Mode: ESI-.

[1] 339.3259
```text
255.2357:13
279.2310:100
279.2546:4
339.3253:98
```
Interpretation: Best ion formula, uncertain: C22H43O2-. The spectrum may be mixed. It comes off at 0.8 min. Collision energy 30.

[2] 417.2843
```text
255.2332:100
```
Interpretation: Likely formula C22H42O7 ([M-H]-, ion C22H41O7-). It comes off at 0.8 min. Collision energy 30.
Annotated peaks: m/z 255.2332 C16H31O2-
Candidates for C22H42O7 [M-H]-, with the chance of each: CCCCCCCCCCCCCCCC(=O)OCC1OC(O)C(O)C(O)C1O (28%) | 3,4,5-trihydroxy-6-(hydroxymethyl)oxan-2-yl hexadecanoate, CCCCCCCCCCCCCCCC(=O)OC1OC(CO)C(O)C(O)C1O (11%) | something else (61%)

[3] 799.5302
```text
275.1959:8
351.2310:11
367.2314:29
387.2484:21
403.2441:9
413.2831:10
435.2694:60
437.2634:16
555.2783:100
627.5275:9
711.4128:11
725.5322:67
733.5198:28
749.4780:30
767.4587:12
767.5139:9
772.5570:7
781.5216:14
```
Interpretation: Mass differences fit H2O to 781.5216, C2H2O3 to 725.5322. It comes off at 0.9 min. Collision energy 30.

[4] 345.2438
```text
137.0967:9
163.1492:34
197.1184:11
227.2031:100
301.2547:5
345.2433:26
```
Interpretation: Best ion formula, uncertain: C22H33O3-. It comes off at 0.9 min. Collision energy 30.
Annotated peaks: m/z 345.2433 C22H33O3- (precursor) | m/z 301.2547 C21H33O- (CO2 lost) | m/z 227.2031 C14H27O2- | m/z 197.1184 C11H17O3- | m/z 163.1492 C12H19- | m/z 137.0967 C9H13O-

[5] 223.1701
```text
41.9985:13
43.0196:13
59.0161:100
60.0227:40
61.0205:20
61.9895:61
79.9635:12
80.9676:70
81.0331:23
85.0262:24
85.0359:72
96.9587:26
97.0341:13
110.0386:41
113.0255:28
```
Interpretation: Fragments with one fitting formula: 43.0196 C2H3O-. It comes off at 0.9 min. Collision energy 30.

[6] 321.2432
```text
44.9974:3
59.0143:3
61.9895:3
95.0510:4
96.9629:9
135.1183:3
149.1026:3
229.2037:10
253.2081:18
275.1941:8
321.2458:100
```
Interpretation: Best ion formula, uncertain: C20H33O3-. A better scan would help confirm this. It comes off at 0.8 min. Collision energy 30.

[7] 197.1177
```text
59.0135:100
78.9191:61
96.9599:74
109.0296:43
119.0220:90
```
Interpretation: Best ion formula, uncertain: C11H17O3-. Some main peaks are unassigned, so the spectrum may be mixed. It comes off at 0.9 min. Collision energy 30.

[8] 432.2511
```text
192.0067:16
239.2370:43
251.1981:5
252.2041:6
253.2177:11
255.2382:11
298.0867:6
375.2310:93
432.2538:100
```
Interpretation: Likely formula C21H40NO6P ([M-H]-, ion C21H39NO6P-). It comes off at 0.8 min. Collision energy 30.
Annotated peaks: m/z 432.2538 C21H39NO6P- (precursor) | m/z 375.2310 C19H36O5P- (C2H3NO lost) | m/z 253.2177 C16H29O2- | m/z 239.2370 C16H31O- | m/z 192.0067 C5H7NO5P-
Candidates for C21H40NO6P [M-H]-, with the chance of each: CCCCCCCCCCCCCCC=COCC(O)COP(=O)(O)OCC#N (in silico) (14%) | something else (86%)

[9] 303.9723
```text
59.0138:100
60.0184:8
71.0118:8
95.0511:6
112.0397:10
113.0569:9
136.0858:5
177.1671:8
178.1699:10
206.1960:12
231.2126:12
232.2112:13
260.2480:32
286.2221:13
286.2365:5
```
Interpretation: Fragments with one fitting formula: 95.0511 C6H7O-, 59.0138 C2H3O2-. The spectrum may be mixed. It comes off at 0.8 min. Collision energy 30.

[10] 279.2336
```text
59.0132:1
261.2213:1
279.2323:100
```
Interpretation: Likely the lipid FA 18:2 (C18H32O2, [M-H]-). It comes off at 0.8 min. Collision energy 30.
Annotated peaks: m/z 279.2323 C18H31O2- (precursor) | m/z 261.2213 C18H29O- (H2O lost) | m/z 59.0132 C2H3O2-

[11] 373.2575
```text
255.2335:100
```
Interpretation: Likely formula C20H38O6 ([M-H]-, ion C20H37O6-). It comes off at 0.8 min. Collision energy 30.
Annotated peaks: m/z 255.2335 C16H31O2-

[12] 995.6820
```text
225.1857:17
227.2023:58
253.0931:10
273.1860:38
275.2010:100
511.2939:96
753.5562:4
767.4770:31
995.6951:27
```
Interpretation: Best ion formula, uncertain: C59H95O12-. It comes off at 0.8 min. Collision energy 30.
Annotated peaks: m/z 767.4770 C45H67O10- | m/z 753.5562 C43H77O10- | m/z 511.2939 C27H43O9- | m/z 275.2010 C18H27O2- | m/z 273.1860 C18H25O2- | m/z 253.0931 C9H17O8- | m/z 227.2023 C14H27O2- | m/z 225.1857 C14H25O2-

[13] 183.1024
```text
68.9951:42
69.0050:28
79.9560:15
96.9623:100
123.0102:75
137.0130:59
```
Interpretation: Ion formula C10H15O3-; adduct and structure open. Possibly formed in the source. Some main peaks are unassigned, so the spectrum may be mixed. It comes off at 0.9 min. Collision energy 30.

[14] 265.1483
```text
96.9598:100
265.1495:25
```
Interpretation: Likely formula C12H26O4S ([M-H]-, ion C12H25O4S-). Class: Organic sulfuric acids and derivatives. It comes off at 0.8 min. Collision energy 30.
Annotated peaks: m/z 265.1495 C12H25O4S- (precursor) | m/z 96.9598 HO4S-
Candidates for C12H26O4S [M-H]-, with the chance of each: dodecan-5-yl hydrogen sulfate, CCCCCCCC(CCCC)OS(=O)(=O)O (15%) | Dodecyl sulfate, CCCCCCCCCCCCOS(=O)(=O)O (7%) | dodecan-6-yl hydrogen sulfate, CCCCCCC(CCCCC)OS(=O)(=O)O (6%) | 7-methylundecyl hydrogen sulfate, CCCCC(C)CCCCCCOS(=O)(=O)O (5%) | 2-methylundecyl hydrogen sulfate, CCCCCCCCCC(C)COS(=O)(=O)O (4%) | something else (63%)

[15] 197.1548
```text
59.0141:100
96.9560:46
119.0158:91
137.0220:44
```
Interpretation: Likely formula C12H22O2 ([M-H]-, ion C12H21O2-). Some main peaks are unassigned, so the spectrum may be mixed. The spectrum may be mixed. It comes off at 0.9 min. Collision energy 30.

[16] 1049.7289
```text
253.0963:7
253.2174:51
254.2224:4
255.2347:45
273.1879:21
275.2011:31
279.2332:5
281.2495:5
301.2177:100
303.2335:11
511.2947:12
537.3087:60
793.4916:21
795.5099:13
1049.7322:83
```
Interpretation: Best ion formula, uncertain: C63H101O12-. It comes off at 0.8 min. Collision energy 30.
Annotated peaks: m/z 1049.7322 C63H101O12- (precursor) | m/z 795.5099 C47H71O10- | m/z 793.4916 C47H69O10- | m/z 511.2947 C27H43O9- | m/z 303.2335 C20H31O2- | m/z 301.2177 C20H29O2- | m/z 281.2495 C18H33O2- | m/z 279.2332 C18H31O2- | m/z 275.2011 C18H27O2- | m/z 273.1879 C18H25O2- | m/z 255.2347 C16H31O2- | m/z 253.2174 C16H29O2-

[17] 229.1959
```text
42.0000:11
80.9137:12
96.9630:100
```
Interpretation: Best ion formula, uncertain: C17H25-. This ion alone may not settle the call. Some main peaks are unassigned, so the spectrum may be mixed. It comes off at 0.9 min. Collision energy 30.

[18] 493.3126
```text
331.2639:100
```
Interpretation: Tentative formulas, best first: C28H45O7- (score 0.46, explains 100%). It comes off at 0.8 min. Collision energy 30.

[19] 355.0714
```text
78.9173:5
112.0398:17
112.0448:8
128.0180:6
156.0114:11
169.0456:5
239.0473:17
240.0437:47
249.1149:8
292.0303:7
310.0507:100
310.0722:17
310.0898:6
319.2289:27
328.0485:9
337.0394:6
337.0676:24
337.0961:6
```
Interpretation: Mass differences fit CH3NO to 310.0507. Fragments with one fitting formula: 112.0398 C5H6NO2-. Tentative formulas, best first: C13H15N4O6S- (score 0.33, explains 72%). It comes off at 0.9 min. Collision energy 30.

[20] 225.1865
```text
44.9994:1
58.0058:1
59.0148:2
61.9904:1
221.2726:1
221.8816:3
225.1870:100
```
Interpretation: Ion formula C14H25O2-; adduct and structure open. A better scan would help confirm this. It comes off at 0.9 min. Collision energy 30.

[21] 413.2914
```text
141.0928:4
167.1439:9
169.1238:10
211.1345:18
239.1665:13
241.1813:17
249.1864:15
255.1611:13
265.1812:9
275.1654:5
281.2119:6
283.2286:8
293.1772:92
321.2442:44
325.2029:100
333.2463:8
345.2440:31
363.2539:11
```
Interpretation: Best ion formula, uncertain: C23H41O6-. It comes off at 0.9 min. Collision energy 30.
Annotated peaks: m/z 363.2539 C22H35O4- (CH6O2 lost) | m/z 345.2440 C22H33O3- (CH8O3 lost) | m/z 325.2029 C18H29O5- (C5H12O lost) | m/z 321.2442 C20H33O3- (C3H8O3 lost) | m/z 283.2286 C17H31O3- | m/z 281.2119 C17H29O3- | m/z 265.1812 C16H25O3- | m/z 255.1611 C14H23O4- | m/z 249.1864 C16H25O2- | m/z 241.1813 C14H25O3- | m/z 239.1665 C14H23O3- | m/z 211.1345 C12H19O3- | m/z 169.1238 C10H17O2- | m/z 167.1439 C11H19O- | m/z 141.0928 C8H13O2-

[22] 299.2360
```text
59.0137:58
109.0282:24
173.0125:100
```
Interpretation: Best ion formula, uncertain: C21H31O-. This ion alone may not settle the call. Some main peaks are unassigned, so the spectrum may be mixed. The spectrum may be mixed. It comes off at 0.9 min. Collision energy 30.

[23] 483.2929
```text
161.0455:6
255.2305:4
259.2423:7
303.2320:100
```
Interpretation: Mass differences fit C6H12O6 to 303.2320. Tentative formulas, best first: C26H43O8- (score 0.26, explains 89%). It comes off at 0.8 min. Collision energy 30.

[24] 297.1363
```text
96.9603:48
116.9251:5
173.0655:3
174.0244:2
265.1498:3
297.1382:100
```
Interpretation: Likely formula C12H26O6S ([M-H]-, ion C12H25O6S-). Class: Organic sulfuric acids and derivatives. A better scan would help confirm this. It comes off at 0.8 min. Collision energy 30.
Annotated peaks: m/z 297.1382 C12H25O6S- (precursor) | m/z 96.9603 HO4S-

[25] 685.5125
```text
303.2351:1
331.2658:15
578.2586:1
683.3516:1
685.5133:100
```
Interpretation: Tentative formulas, best first: C35H73O12- (score 0.18, explains 61%). It comes off at 0.8 min. Collision energy 30.

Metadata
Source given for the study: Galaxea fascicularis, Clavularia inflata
Mass spectrometer: ABI Sciex 6600 TripleTOF
Study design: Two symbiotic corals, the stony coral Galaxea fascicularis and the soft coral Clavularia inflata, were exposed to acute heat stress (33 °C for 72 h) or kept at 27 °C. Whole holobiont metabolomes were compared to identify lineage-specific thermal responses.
Run details: treatment: heat stress (33 °C); method: HILIC, negative mode; time: 72 h; material: whole coral holobiont; chromatography: HILIC; ACQUITY UPLC BEH Amide (100 x 2.1mm,1.7um)
Study: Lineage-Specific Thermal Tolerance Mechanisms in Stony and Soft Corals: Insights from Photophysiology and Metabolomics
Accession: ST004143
